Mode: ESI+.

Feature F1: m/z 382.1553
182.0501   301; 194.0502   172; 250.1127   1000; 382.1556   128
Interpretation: [M+H]+ of C16H23N5O4S; a weak lead is CSc1nc(NCC=C(C)C)c2ncn(C3OC(CO)C(O)C3O)c2n1 or something close to it. Estimated probability 0.53. Retention 830 s.
Candidates for C16H23N5O4S [M+H]+, with the chance of each: CSc1nc(NCC=C(C)C)c2ncn(C3OC(CO)C(O)C3O)c2n1 0.43; something else 0.57

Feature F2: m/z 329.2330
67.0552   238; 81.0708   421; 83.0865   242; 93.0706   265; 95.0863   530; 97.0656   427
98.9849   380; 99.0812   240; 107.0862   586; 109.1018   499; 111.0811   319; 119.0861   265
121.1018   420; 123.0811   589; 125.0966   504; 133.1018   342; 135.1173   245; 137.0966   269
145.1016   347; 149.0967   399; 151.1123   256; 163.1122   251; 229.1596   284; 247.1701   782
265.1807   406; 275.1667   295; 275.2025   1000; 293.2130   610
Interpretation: Best ion formula, uncertain: C18H33O5+. Estimated probability 0.81. Retention 835 s.
Assigned peaks: 67.0552 C5H7+; 81.0708 C6H9+; 83.0865 C6H11+; 93.0706 C7H9+; 95.0863 C7H11+; 97.0656 C6H9O+; 99.0812 C6H11O+; 107.0862 C8H11+; 109.1018 C8H13+; 111.0811 C7H11O+; 119.0861 C9H11+; 121.1018 C9H13+; 123.0811 C8H11O+; 125.0966 C8H13O+; 133.1018 C10H13+; 135.1173 C10H15+; 137.0966 C9H13O+; 145.1016 C11H13+; 149.0967 C10H13O+; 151.1123 C10H15O+; 163.1122 C11H15O+; 229.1596 C16H21O+; 247.1701 C16H23O2+ (loss of C2H10O3); 265.1807 C16H25O3+ (loss of C2H8O2); 275.2025 C18H27O2+ (loss of 3 H2O); 293.2130 C18H29O3+ (loss of 2 H2O)

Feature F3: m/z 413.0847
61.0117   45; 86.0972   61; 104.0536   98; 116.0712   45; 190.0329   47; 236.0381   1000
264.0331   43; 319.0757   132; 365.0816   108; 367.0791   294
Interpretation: Best ion formula, uncertain: C19H18NaO9+. This ion alone may not settle the call. Much of the strong signal is not assigned to this ion. Retention 825 s.

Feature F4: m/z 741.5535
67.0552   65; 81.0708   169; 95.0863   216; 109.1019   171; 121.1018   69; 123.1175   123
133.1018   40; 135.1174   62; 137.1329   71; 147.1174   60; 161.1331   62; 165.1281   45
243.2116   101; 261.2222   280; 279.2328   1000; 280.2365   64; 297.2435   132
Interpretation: Best ion formula, uncertain: C42H77O10+. Estimated probability 0.56. Retention 826 s.
Assigned peaks: 67.0552 C5H7+; 81.0708 C6H9+; 95.0863 C7H11+; 109.1019 C8H13+; 121.1018 C9H13+; 123.1175 C9H15+; 133.1018 C10H13+; 135.1174 C10H15+; 137.1329 C10H17+; 147.1174 C11H15+; 161.1331 C12H17+; 165.1281 C11H17O+; 243.2116 C18H27+; 261.2222 C18H29O+; 279.2328 C18H31O2+; 297.2435 C18H33O3+

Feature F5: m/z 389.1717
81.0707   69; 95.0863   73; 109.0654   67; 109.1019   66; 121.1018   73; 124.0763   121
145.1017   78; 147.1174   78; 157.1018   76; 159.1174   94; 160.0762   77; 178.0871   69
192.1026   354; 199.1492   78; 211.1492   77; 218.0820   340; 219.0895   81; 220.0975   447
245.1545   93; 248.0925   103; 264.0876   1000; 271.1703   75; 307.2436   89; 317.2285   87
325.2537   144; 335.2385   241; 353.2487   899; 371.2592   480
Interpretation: Ion C20H25N2O6+, likely [M+H]+ of C20H24N2O6; structure open. This scan alone may not settle the call. Estimated probability 0.70. Retention 828 s.
Assigned peaks: 81.0707 C6H9+; 95.0863 C7H11+; 109.0654 C7H9O+; 109.1019 C8H13+; 121.1018 C9H13+; 124.0763 C7H10NO+; 145.1017 C11H13+; 147.1174 C11H15+; 157.1018 C12H13+; 159.1174 C12H15+; 160.0762 C10H10NO+; 178.0871 C10H12NO2+; 192.1026 C11H14NO2+; 199.1492 C15H19+; 211.1492 C16H19+; 218.0820 C12H12NO3+; 220.0975 C12H14NO3+; 245.1545 C16H21O2+; 248.0925 C13H14NO4+; 264.0876 C13H14NO5+; 271.1703 C18H23O2+

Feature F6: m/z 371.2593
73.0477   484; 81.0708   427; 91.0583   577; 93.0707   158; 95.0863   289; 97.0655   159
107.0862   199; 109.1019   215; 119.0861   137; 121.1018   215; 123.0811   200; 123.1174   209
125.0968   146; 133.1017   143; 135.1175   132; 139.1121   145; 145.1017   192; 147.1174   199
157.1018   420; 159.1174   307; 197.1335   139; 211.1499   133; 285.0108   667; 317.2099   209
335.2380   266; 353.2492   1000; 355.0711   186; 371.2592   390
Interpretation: Ion C24H35O3+, likely [M+H-2H2O]+ of C24H38O5; structure open. Likely class: Steroids and steroid derivatives. Estimated probability 0.75. Retention 840 s.
Assigned peaks: 81.0708 C6H9+; 93.0707 C7H9+; 95.0863 C7H11+; 97.0655 C6H9O+; 107.0862 C8H11+; 109.1019 C8H13+; 119.0861 C9H11+; 121.1018 C9H13+; 123.0811 C8H11O+; 123.1174 C9H15+; 125.0968 C8H13O+; 133.1017 C10H13+; 135.1175 C10H15+; 139.1121 C9H15O+; 145.1017 C11H13+; 147.1174 C11H15+; 157.1018 C12H13+; 159.1174 C12H15+; 197.1335 C15H17+; 211.1499 C16H19+; 335.2380 C24H31O+ (loss of 2 H2O); 353.2492 C24H33O2+ (loss of H2O); 371.2592 precursor

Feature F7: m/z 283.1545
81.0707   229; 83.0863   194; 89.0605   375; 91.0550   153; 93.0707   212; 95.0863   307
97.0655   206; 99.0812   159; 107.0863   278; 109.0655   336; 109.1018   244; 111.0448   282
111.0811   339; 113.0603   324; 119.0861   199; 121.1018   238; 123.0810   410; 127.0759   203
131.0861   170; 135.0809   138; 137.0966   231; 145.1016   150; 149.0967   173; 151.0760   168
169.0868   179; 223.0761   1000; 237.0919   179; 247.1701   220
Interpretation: Ion C15H23O5+, likely [M+H]+ of C15H22O5; structure open. Estimated probability 0.89. Retention 827 s.
Assigned peaks: 81.0707 C6H9+; 83.0863 C6H11+; 89.0605 C4H9O2+; 91.0550 C7H7+; 93.0707 C7H9+; 95.0863 C7H11+; 97.0655 C6H9O+; 99.0812 C6H11O+; 107.0863 C8H11+; 109.0655 C7H9O+; 109.1018 C8H13+; 111.0448 C6H7O2+; 111.0811 C7H11O+; 113.0603 C6H9O2+; 119.0861 C9H11+; 121.1018 C9H13+; 123.0810 C8H11O+; 127.0759 C7H11O2+; 131.0861 C10H11+; 135.0809 C9H11O+; 137.0966 C9H13O+; 145.1016 C11H13+; 149.0967 C10H13O+; 151.0760 C9H11O2+; 169.0868 C9H13O3+
Candidates for C15H22O5 [M+H]+, with the chance of each: artemisinin, CC1CCC2C(C)C(=O)OC3OC4(C)CCC1C32OO4 0.10; CC(C=CC1(O)C2(C)COC1(C)CC(O)C2)=CC(=O)O 0.05; something else 0.85

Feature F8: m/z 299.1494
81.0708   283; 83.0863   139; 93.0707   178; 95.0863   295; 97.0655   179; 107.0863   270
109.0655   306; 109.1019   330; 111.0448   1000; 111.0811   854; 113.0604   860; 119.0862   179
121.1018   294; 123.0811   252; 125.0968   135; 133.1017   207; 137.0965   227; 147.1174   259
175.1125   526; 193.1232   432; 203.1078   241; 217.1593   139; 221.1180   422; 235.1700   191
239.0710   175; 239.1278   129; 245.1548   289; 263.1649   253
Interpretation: Ion C15H23O6+, likely [M+H]+ of C15H22O6; structure open. Estimated probability 0.75. Retention 837 s.
Assigned peaks: 81.0708 C6H9+; 83.0863 C6H11+; 93.0707 C7H9+; 95.0863 C7H11+; 97.0655 C6H9O+; 107.0863 C8H11+; 109.0655 C7H9O+; 109.1019 C8H13+; 111.0448 C6H7O2+; 111.0811 C7H11O+; 113.0604 C6H9O2+; 119.0862 C9H11+; 121.1018 C9H13+; 123.0811 C8H11O+; 125.0968 C8H13O+; 133.1017 C10H13+; 137.0965 C9H13O+; 147.1174 C11H15+; 175.1125 C12H15O+; 193.1232 C12H17O2+; 203.1078 C13H15O2+ (loss of C2H8O4); 221.1180 C13H17O3+ (loss of C2H6O3)

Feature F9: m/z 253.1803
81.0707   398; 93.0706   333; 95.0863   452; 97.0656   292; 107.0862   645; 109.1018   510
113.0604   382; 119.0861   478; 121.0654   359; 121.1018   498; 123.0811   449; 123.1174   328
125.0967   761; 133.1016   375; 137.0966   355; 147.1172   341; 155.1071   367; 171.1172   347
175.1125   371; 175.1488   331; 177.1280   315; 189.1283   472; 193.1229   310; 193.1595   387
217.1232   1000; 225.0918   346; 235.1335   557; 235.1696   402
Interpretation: Composition C15H25O3+; not identified further. Estimated probability 1.00. Retention 835 s.
Assigned peaks: 81.0707 C6H9+; 93.0706 C7H9+; 95.0863 C7H11+; 97.0656 C6H9O+; 107.0862 C8H11+; 109.1018 C8H13+; 113.0604 C6H9O2+; 119.0861 C9H11+; 121.0654 C8H9O+; 121.1018 C9H13+; 123.0811 C8H11O+; 123.1174 C9H15+; 125.0967 C8H13O+; 133.1016 C10H13+; 137.0966 C9H13O+; 147.1172 C11H15+; 155.1071 C9H15O2+ (loss of C6H10O); 171.1172 C13H15+ (loss of C2H10O3); 175.1125 C12H15O+ (loss of C3H10O2); 175.1488 C13H19+ (loss of C2H6O3); 177.1280 C12H17O+ (loss of C3H8O2); 189.1283 C13H17O+ (loss of C2H8O2); 193.1229 C12H17O2+ (loss of C3H8O); 193.1595 C13H21O+ (loss of C2H4O2); 235.1696 C15H23O2+ (loss of H2O)

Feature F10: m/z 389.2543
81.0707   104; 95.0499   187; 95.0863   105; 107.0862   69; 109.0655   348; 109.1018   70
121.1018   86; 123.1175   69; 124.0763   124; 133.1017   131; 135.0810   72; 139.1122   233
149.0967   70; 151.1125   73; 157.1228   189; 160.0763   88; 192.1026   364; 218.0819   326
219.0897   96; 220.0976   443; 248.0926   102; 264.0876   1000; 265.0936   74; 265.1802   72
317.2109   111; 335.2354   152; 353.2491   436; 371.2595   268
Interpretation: Best ion formula, uncertain: C20H37O7+. This ion alone may not settle the call. Much of the strong signal is not assigned to this ion. Retention 831 s.

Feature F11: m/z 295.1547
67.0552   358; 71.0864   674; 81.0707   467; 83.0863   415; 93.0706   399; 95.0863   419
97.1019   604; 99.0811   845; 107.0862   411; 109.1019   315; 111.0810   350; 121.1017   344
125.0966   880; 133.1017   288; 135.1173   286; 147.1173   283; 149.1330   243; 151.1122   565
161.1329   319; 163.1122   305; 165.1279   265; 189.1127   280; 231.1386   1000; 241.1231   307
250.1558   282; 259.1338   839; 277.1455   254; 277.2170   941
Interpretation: Ion C16H23O5+, likely [M+H]+ of C16H22O5; structure open. Estimated probability 0.81. Retention 831 s.
Assigned peaks: 67.0552 C5H7+; 71.0864 C5H11+; 81.0707 C6H9+; 83.0863 C6H11+; 93.0706 C7H9+; 95.0863 C7H11+; 97.1019 C7H13+; 99.0811 C6H11O+; 107.0862 C8H11+; 109.1019 C8H13+; 111.0810 C7H11O+; 121.1017 C9H13+; 125.0966 C8H13O+; 133.1017 C10H13+; 135.1173 C10H15+; 147.1173 C11H15+; 149.1330 C11H17+; 151.1122 C10H15O+; 161.1329 C12H17+; 163.1122 C11H15O+; 165.1279 C11H17O+; 189.1127 C9H17O4+; 231.1386 C15H19O2+ (loss of CH2O2 + H2O); 241.1231 C16H17O2+ (loss of 3 H2O); 259.1338 C16H19O3+ (loss of 2 H2O); 277.1455 C16H21O4+ (loss of H2O)

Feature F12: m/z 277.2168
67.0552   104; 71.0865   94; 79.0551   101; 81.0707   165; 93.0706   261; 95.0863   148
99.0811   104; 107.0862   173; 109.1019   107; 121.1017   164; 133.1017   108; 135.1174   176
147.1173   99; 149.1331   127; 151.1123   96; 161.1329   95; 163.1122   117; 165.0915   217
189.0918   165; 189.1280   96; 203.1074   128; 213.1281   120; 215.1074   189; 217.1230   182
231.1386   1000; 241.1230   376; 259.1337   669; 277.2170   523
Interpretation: Composition C18H29O2+; not identified further. Much of the strong signal is not assigned to this ion. Retention 832 s.

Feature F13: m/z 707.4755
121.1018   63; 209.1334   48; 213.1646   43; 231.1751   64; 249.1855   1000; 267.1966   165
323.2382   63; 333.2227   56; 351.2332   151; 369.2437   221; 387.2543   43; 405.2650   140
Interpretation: Tentative formulas, best first: C40H67O10+ (score 0.66, explains 100%). Top candidate: [M+H]+ of C40H66O10. If C40H67O10+: main product ions: 405.2650 C24H37O5+, 387.2543 C24H35O4+, 369.2437 C24H33O3+, 351.2332 C24H31O2+, 333.2227 C24H29O+, 323.2382 C23H31O+, 267.1966 C16H27O3+, 249.1855 C16H25O2+, 231.1751 C16H23O+, 213.1646 C16H21+, 209.1334 C16H17+, 121.1018 C9H13+. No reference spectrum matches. Retention 841 s.

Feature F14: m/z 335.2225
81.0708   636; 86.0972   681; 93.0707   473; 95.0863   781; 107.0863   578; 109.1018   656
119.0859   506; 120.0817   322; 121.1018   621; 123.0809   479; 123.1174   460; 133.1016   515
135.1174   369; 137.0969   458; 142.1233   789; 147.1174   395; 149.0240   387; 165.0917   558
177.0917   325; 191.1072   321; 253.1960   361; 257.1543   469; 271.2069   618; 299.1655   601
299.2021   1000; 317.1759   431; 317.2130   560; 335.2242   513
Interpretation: Precursor loses H2O to 317.2130, 2 H2O to 299.2021, CH2O2 + H2O to 271.2069. Small ions: 147.1174 C11H15+, 137.0969 C9H13O+, 135.1174 C10H15+, 133.1016 C10H13+, 123.1174 C9H15+, 121.1018 C9H13+, 120.0817 C8H10N+, 119.0859 C9H11+, 109.1018 C8H13+, 107.0863 C8H11+, 95.0863 C7H11+, 93.0707 C7H9+, 86.0972 C5H12N+, 81.0708 C6H9+. Commonly read as 120.0817 (phenylalanine immonium), 86.0972 (leucine or isoleucine immonium), though other structures fit. No formula scored well. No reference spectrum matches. Retention 840 s.

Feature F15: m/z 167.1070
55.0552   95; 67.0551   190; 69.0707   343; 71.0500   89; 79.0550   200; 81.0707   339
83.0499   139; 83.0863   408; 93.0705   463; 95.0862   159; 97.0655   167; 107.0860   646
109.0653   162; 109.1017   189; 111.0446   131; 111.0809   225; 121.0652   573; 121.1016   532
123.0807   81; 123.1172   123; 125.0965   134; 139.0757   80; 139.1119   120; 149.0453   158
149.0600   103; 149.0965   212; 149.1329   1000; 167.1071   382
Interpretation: Ion C10H15O2+, likely [M+H]+ of C10H14O2; structure open. Estimated probability 0.78. Retention 838 s.
Assigned peaks: 55.0552 C4H7+; 67.0551 C5H7+; 69.0707 C5H9+ (loss of C5H6O2); 71.0500 C4H7O+ (loss of C6H8O); 79.0550 C6H7+ (loss of C4H8O2); 81.0707 C6H9+ (loss of C4H6O2); 83.0499 C5H7O+ (loss of C5H8O); 83.0863 C6H11+ (loss of C4H4O2); 93.0705 C7H9+ (loss of C3H6O2); 95.0862 C7H11+ (loss of C3H4O2); 97.0655 C6H9O+ (loss of C4H6O); 107.0860 C8H11+ (loss of C2H4O2); 109.0653 C7H9O+ (loss of C3H6O); 109.1017 C8H13+ (loss of C2H2O2); 111.0446 C6H7O2+ (loss of C4H8); 111.0809 C7H11O+ (loss of C3H4O); 121.0652 C8H9O+ (loss of C2H6O); 121.1016 C9H13+ (loss of CH2O2); 123.0807 C8H11O+ (loss of C2H4O); 123.1172 C9H15+ (loss of CO2); 125.0965 C8H13O+ (loss of C2H2O); 139.0757 C8H11O2+ (loss of C2H4); 139.1119 C9H15O+ (loss of CO); 149.0965 C10H13O+ (loss of H2O); 167.1071 precursor

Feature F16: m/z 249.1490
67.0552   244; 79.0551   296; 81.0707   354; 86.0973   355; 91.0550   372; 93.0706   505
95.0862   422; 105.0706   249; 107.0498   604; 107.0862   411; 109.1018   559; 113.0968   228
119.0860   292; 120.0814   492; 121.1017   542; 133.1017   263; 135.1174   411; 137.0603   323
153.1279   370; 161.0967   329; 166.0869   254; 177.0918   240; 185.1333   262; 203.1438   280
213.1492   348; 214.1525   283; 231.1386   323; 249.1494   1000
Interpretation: Precursor loses H2O to 231.1386, CH2O2 to 203.1438, CH2O2 + H2O to 185.1333. Small ions: 135.1174 C10H15+, 133.1017 C10H13+, 121.1017 C9H13+, 119.0860 C9H11+, 113.0968 C7H13O+, 109.1018 C8H13+, 107.0862 C8H11+, 107.0498 C7H7O+, 105.0706 C8H9+, 95.0862 C7H11+, 93.0706 C7H9+, 91.0550 C7H7+, 86.0973 C5H12N+, 81.0707 C6H9+, 79.0551 C6H7+, 67.0552 C5H7+. Commonly read as 91.0550 (benzyl or tropylium), 86.0973 (leucine or isoleucine immonium), though other structures fit. No formula scored well. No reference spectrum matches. Retention 838 s.

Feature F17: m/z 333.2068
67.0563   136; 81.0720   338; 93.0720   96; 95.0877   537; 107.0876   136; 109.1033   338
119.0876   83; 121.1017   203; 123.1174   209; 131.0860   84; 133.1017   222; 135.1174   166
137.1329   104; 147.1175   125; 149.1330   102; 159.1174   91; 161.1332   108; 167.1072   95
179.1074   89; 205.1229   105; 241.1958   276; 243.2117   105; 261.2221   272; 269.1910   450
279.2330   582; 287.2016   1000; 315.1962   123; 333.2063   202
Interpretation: Ion C20H29O4+, likely [M+H]+ of C20H28O4; structure open. Estimated probability 0.80. Retention 838 s.
Assigned peaks: 121.1017 C9H13+; 123.1174 C9H15+; 131.0860 C10H11+; 133.1017 C10H13+; 135.1174 C10H15+; 137.1329 C10H17+; 147.1175 C11H15+; 149.1330 C11H17+; 159.1174 C12H15+; 161.1332 C12H17+; 167.1072 C10H15O2+; 179.1074 C11H15O2+; 205.1229 C13H17O2+; 241.1958 C18H25+ (loss of C2H4O4); 243.2117 C18H27+ (loss of C2H2O4); 261.2221 C18H29O+ (loss of C2O3); 269.1910 C19H25O+ (loss of CH2O2 + H2O); 287.2016 C19H27O2+ (loss of CH2O2); 315.1962 C20H27O3+ (loss of H2O); 333.2063 precursor
Candidates for C20H28O4 [M+H]+, with the chance of each: Gibberellin A12, C=C1CC23CC1CCC2C1(C)CCCC(C)(C(=O)O)C1C3C(=O)O 0.09; pinusolidic acid, C=C1CCC2C(C)(C(=O)O)CCCC2(C)C1CCC1=CCOC1=O 0.03; something else 0.88

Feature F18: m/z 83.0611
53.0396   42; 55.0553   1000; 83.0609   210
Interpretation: Ion C4H7N2+, likely [M+H]+ of C4H6N2; structure open. Retention 829 s.

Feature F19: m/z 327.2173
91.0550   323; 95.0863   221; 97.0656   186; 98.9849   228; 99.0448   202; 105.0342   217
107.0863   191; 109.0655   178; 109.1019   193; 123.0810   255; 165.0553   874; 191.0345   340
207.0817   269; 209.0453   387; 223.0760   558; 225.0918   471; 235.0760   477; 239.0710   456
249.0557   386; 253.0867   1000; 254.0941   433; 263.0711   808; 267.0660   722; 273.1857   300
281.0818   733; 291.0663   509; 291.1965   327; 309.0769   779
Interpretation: Composition C18H31O5+; not identified further. This scan alone may not settle the call. Much of the strong signal is not assigned to this ion. Retention 839 s.

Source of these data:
Organism or sample type: Mus musculus
Mass spectrometer: Q-Exactive
Study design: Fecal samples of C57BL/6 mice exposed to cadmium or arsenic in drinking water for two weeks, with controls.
Run details: time: 2 weeks exposure; method: nanoLC Q-Exactive positive DDA; medium: drinking water; strain: C57BL/6; material: feces
Data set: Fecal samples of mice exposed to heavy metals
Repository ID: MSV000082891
